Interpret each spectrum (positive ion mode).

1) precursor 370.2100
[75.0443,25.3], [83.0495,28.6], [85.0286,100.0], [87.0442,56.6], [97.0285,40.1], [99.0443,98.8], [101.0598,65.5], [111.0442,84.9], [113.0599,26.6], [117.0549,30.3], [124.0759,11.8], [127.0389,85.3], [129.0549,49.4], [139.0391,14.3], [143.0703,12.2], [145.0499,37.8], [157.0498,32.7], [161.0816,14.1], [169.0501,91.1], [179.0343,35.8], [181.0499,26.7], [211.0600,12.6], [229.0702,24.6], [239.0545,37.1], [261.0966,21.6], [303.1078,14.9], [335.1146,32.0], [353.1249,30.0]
Small ions: 169.0501 C8H9O4+, 157.0498 C7H9O4+, 145.0499 C6H9O4+, 143.0703 C7H11O3+, 139.0391 C7H7O3+, 129.0549 C6H9O3+, 127.0389 C6H7O3+, 124.0759 C7H10NO+, 117.0549 C5H9O3+, 113.0599 C6H9O2+, 111.0442 C6H7O2+, 101.0598 C5H9O2+, 99.0443 C5H7O2+, 97.0285 C5H5O2+, 87.0442 C4H7O2+, 85.0286 C4H5O2+, 83.0495 C5H7O+, 75.0443 C3H7O2+. No confident formula. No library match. Retention time: 3.5 min.

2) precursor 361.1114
[86.0966,0.6], [95.0491,0.8] "C6H7O+", [96.0806,0.7], [111.0440,0.7] "C6H7O2+", [119.0858,0.7] "C9H11+", [120.0805,0.7], [123.0810,0.6] "C8H11O+", [129.0184,13.1] "C5H5O4+", [139.0588,0.7], [139.0752,0.8] "C8H11O2+", [157.0133,1.2] "C6H5O5+", [185.0810,7.7] "C9H13O4+", [201.0739,0.8] "C7H14NaO5+", [208.0964,0.7], [247.0957,0.5], [297.1484,0.6], [329.1193,2.1], [343.1649,1.0], [353.3713,0.5], [361.1100,100.0] "C13H22NaO10+ (precursor)"
Likely formula C13H22O10 ([M+Na]+, ion C13H22NaO10+). Another ion of the same compound would help confirm this. Confidence 0.80. Retention time: 3.5 min.

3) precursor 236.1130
[117.0549,3.9], [159.0655,100.0] "C7H11O4+ (C2H7NO2 lost)", [194.0808,3.6], [204.1216,6.0], [218.1176,5.9]
Likely triacetin, CC(=O)OCC(COC(C)=O)OC(C)=O (C9H14O6, [M+NH4]+). Confidence 0.80. Retention time: 3.5 min.
Structure candidates for C9H14O6 [M+NH4]+, most likely first: 0.80 triacetin, CC(=O)OCC(COC(C)=O)OC(C)=O; 0.04 1,1-diacetyloxypropan-2-yl acetate, CC(=O)OC(C)C(OC(C)=O)OC(C)=O; 0.16 none of these

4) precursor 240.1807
[89.0599,90.1] "C4H9O2+", [117.0912,100.0] "C6H13O2+", [126.0915,3.0], [133.0861,44.9], [135.1016,4.4] "C6H15O3+", [161.1173,7.0] "C8H17O3+ (C2H9NO2 lost)", [177.1126,7.8] "C8H17O4+ (C2H9NO lost)", [179.1280,5.5] "C8H19O4+ (C2H7NO lost)", [223.1544,86.7] "C10H23O5+ (NH3 lost)"
Tentatively 3,6,9,12-Tetraoxatetradecan-1-ol, CCOCCOCCOCCOCCO (C10H22O5, [M+NH4]+). Class: Organooxygen compounds. Confidence 0.69. Retention time: 3.5 min.
Structure candidates for C10H22O5 [M+NH4]+, most likely first: 0.69 3,6,9,12-Tetraoxatetradecan-1-ol, CCOCCOCCOCCOCCO; 0.31 none of these

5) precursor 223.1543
[89.0599,100.0] "C4H9O2+", [117.0912,83.5] "C6H13O2+", [133.0861,32.5] "C6H13O3+ (C4H10O2 lost)", [147.0921,2.9], [149.0239,2.3], [161.1174,2.2], [163.0761,3.0], [165.1031,2.9], [177.1129,2.9], [179.1284,3.6], [223.1532,11.5] "C10H23O5+ (precursor)"
Tentatively 3,6,9,12-Tetraoxatetradecan-1-ol, CCOCCOCCOCCOCCO (C10H22O5, [M+H]+). Class: Organooxygen compounds. Confidence 0.57. Retention time: 3.5 min.
Structure candidates for C10H22O5 [M+H]+, most likely first: 0.57 3,6,9,12-Tetraoxatetradecan-1-ol, CCOCCOCCOCCOCCO; 0.43 none of these

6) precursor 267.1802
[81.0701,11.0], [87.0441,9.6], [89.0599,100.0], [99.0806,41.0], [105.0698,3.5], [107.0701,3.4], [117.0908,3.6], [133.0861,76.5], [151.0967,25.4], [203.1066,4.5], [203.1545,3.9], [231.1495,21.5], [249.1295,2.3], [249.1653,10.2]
Candidate ion formulas, none certain: C12H27O6+ (68% of fragment height). If right, neutral C12H26O6, [M+H]+. Assuming C12H27O6+: main product ions: 151.0967 C6H15O4+, 133.0861 C6H13O3+, 99.0806 C6H11O+, 89.0599 C4H9O2+, 87.0441 C4H7O2+, 81.0701 C6H9+. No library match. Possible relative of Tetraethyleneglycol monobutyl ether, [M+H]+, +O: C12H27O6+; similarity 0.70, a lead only. Retention time: 3.5 min.

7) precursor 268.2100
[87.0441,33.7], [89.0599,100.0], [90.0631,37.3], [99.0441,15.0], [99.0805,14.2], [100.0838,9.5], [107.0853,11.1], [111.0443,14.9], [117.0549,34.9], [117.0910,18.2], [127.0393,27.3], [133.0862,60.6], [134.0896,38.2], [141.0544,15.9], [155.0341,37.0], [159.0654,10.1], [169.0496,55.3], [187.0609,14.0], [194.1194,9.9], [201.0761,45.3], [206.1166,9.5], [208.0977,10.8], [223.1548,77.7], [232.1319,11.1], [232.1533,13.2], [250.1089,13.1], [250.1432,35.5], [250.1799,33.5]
Small ions: 107.0853 C8H11+. No confident formula. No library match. Retention time: 3.5 min.

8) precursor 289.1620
[83.0494,2.6] "C5H7O+", [85.0650,1.6] "C5H9O+", [93.0703,1.2] "C7H9+", [95.0494,1.1] "C6H7O+", [99.0442,1.5] "C5H7O2+", [101.0599,1.1] "C5H9O2+", [105.0701,1.5] "C8H9+", [107.0854,0.9] "C8H11+", [109.0286,0.8] "C6H5O2+", [113.0597,1.3] "C6H9O2+", [119.0856,0.9] "C9H11+", [121.0651,1.0] "C8H9O+", [123.0440,0.9] "C7H7O2+", [123.0810,1.0] "C8H11O+", [130.0862,1.0], [133.1012,1.0] "C10H13+", [135.0804,0.8] "C9H11O+", [137.0604,0.8] "C8H9O2+", [151.0760,1.0] "C9H11O2+", [165.0917,1.0] "C10H13O2+", [169.0510,0.9], [169.1019,0.8], [190.1077,1.2], [243.1379,1.1], [257.1298,1.0], [271.1071,5.7], [271.1363,0.8], [289.1618,100.0] "C12H26NaO6+ (precursor)"
Likely formula C12H26O6 ([M+Na]+, ion C12H26NaO6+). Another ion of the same compound would help confirm this. Confidence 0.78. Retention time: 3.5 min.

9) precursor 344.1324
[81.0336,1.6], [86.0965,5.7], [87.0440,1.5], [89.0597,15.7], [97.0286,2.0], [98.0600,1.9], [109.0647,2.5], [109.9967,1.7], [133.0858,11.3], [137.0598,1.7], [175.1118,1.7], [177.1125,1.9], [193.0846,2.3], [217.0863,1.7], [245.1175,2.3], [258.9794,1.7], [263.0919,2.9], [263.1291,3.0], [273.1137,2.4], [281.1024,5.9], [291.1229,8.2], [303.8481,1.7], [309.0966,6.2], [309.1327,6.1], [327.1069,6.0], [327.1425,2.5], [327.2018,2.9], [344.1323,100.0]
Precursor loses NH3 to 327.1069. Small ions: 137.0598 C8H9O2+, 133.0858 C6H13O3+, 109.0647 C7H9O+, 98.0600 C5H8NO+, 97.0286 C5H5O2+, 89.0597 C4H9O2+, 87.0440 C4H7O2+, 86.0965 C5H12N+, 81.0336 C5H5O+. Often a marker: 133.0858 (polyethylene glycol unit), 89.0597 (polyethylene glycol unit), 86.0965 (leucine or isoleucine immonium); isomers are possible. No confident formula. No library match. Retention time: 3.6 min.

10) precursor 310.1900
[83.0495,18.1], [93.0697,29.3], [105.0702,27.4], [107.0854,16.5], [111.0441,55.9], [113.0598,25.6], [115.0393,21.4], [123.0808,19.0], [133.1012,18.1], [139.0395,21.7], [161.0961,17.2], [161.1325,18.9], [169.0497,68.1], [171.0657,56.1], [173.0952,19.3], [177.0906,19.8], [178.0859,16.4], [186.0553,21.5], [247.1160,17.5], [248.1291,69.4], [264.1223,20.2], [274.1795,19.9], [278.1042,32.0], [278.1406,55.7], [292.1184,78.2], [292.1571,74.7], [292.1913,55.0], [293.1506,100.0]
Small ions: 161.1325 C12H17+, 133.1012 C10H13+, 123.0808 C8H11O+, 107.0854 C8H11+, 105.0702 C8H9+, 93.0697 C7H9+, 83.0495 C5H7O+. No confident formula. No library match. Retention time: 3.6 min.

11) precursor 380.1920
[85.0286,9.5] "C4H5O2+", [86.0602,7.3] "C4H8NO+", [88.0758,7.8] "C4H10NO+", [95.0491,3.4], [97.0284,2.9], [98.0601,10.6] "C5H8NO+", [99.0441,3.2], [115.0391,3.3], [121.0284,3.3], [127.0392,4.6] "C6H7O3+", [128.0705,3.8], [130.0862,13.5] "C6H12NO2+", [139.0388,6.6] "C7H7O3+", [147.0443,4.3] "C9H7O2+", [155.0343,8.1] "C7H7O4+", [158.0816,3.6], [165.0547,4.7] "C9H9O3+", [179.0705,6.6] "C10H11O3+", [193.0496,3.2], [195.0656,3.0], [206.0817,3.3], [207.0655,28.2] "C11H11O4+", [224.0922,12.5], [225.0758,6.4], [266.1020,4.8] "C13H16NO5+", [284.1127,18.4] "C13H18NO6+ (C3H12O3 lost)", [316.1392,100.0] "C14H22NO7+ (C2H8O2 lost)", [348.1658,16.1] "C15H26NO8+ (CH4O lost)"
Likely formula C16H29NO9 ([M+H]+, ion C16H30NO9+). Confidence 0.87. Retention time: 3.6 min.

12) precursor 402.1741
[87.0440,1.7] "C4H7O2+", [89.0598,18.2] "C4H9O2+", [103.0390,5.8] "C4H7O3+", [131.0705,1.0] "C6H11O3+", [133.0860,15.1] "C6H13O3+", [147.0647,1.1] "C6H11O4+", [177.1124,4.2] "C8H17O4+", [191.0918,0.9] "C8H15O5+", [239.1495,1.0] "C10H23O6+", [283.1751,0.5], [299.1094,2.3], [303.0863,1.0], [303.1228,0.9], [321.0967,1.1], [321.1339,1.1], [327.2019,1.1], [328.1364,1.7] "C13H23NNaO7+ (C3H6O2 lost)", [331.1170,0.5], [339.1069,0.9], [349.0916,1.1], [349.1295,1.2], [367.1022,0.9], [367.1421,1.7], [371.2275,5.7], [384.1632,6.6] "C16H27NNaO8+ (H2O lost)", [402.1736,100.0] "C16H29NNaO9+ (precursor)"
Likely formula C16H29NO9 ([M+Na]+, ion C16H29NNaO9+). Another ion of the same compound would help confirm this. Confidence 0.81. Retention time: 3.6 min.

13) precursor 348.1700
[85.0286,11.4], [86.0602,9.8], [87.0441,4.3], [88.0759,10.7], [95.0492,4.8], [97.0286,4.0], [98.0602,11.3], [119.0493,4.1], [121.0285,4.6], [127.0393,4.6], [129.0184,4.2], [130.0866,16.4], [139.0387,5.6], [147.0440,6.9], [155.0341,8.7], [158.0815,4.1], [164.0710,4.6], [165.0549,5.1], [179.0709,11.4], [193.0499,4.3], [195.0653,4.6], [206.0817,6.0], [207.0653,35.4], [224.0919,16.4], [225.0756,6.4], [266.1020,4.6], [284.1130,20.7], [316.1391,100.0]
Reads as calcium adduct ion (CaC14H30NO6+). Confidence 0.50. Retention time: 3.6 min.

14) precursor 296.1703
[75.0443,4.0] "C3H7O2+", [85.0285,6.9] "C4H5O2+", [87.0442,33.8] "C4H7O2+", [89.0598,43.4] "C4H9O2+", [99.0442,4.8] "C5H7O2+", [103.0391,97.6] "C4H7O3+", [103.0753,7.0] "C5H11O2+", [127.0391,16.9] "C6H7O3+", [131.0705,34.8] "C6H11O3+", [133.0861,20.9] "C6H13O3+", [137.0237,8.6] "C7H5O3+", [138.0913,5.3], [145.0496,10.7] "C6H9O4+", [147.0653,10.2] "C6H11O4+", [163.0966,6.4] "C7H15O4+", [169.0498,31.3], [175.0972,15.6] "C8H15O4+", [177.1124,13.2] "C8H17O4+", [187.0601,5.5], [191.0916,11.0] "C8H15O5+", [197.0447,100.0], [215.0548,6.1], [247.0817,5.2], [251.1493,9.9] "C11H23O6+ (CH3NO lost)", [269.1601,11.2] "C11H25O7+ (HCN lost)", [278.1394,9.9], [278.1759,4.5], [279.1438,23.9] "C12H23O7+ (NH3 lost)"
Ion formula probably C12H26NO7+. Confidence 0.52. Retention time: 3.6 min.
Structure candidates for C12H22O7 [M+NH4]+, most likely first: 0.10 1,4,7,10,13,16-hexaoxacyclooctadecan-2-one, O=C1COCCOCCOCCOCCOCCO1; 0.90 none of these

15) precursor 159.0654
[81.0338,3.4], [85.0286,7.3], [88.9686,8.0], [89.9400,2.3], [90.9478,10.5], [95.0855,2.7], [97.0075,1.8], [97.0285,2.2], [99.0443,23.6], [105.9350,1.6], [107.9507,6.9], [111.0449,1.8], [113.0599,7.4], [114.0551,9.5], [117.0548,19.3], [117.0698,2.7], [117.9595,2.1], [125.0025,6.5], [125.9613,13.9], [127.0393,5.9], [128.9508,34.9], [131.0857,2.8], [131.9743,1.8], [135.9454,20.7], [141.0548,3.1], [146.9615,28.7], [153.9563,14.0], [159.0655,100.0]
Ion formula C7H11O4+; adduct and structure open. Possibly formed in the source. Retention time: 3.6 min.

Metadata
Source given for the study: environmental samples
Acquired on: Q Exactive
Sample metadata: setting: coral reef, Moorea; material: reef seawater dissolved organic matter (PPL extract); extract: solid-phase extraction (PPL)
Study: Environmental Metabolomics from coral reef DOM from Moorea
